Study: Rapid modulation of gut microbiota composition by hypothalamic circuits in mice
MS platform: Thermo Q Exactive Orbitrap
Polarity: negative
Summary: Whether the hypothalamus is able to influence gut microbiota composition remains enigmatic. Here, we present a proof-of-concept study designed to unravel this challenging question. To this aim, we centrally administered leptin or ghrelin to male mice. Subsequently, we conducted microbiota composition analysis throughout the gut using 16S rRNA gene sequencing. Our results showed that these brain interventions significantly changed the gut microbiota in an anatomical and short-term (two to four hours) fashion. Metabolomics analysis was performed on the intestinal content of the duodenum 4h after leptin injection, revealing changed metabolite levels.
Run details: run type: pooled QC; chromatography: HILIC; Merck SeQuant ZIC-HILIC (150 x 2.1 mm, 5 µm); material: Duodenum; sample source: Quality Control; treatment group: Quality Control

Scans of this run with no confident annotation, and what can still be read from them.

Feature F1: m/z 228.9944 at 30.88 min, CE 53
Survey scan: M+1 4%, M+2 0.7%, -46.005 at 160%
LARGE (over 30%):
68.996 [CF3- (loss of C3H3F3O4)]; 112.987
SMALL (up to 10%):
182.990 [C3HF6O2- (loss of CH2O2)]
Call: Tentative composition C4H3F6O4-. Confidence 0.84.

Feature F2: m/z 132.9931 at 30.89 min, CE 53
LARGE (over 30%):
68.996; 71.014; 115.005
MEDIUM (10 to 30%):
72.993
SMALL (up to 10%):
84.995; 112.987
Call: Fragments with one fitting formula: 71.014 C3H3O2-. The spectrum may be mixed.

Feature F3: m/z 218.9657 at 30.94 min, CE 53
LARGE (over 30%):
68.996 [CF3- (loss of C2H2ClF3O2)]
MEDIUM (10 to 30%):
62.435; 63.587; 64.223; 81.395; 112.987; 149.562
SMALL (up to 10%):
54.444
Call: Tentative composition C3H2ClF6O2-. A better scan would help confirm this. Confidence 0.82.
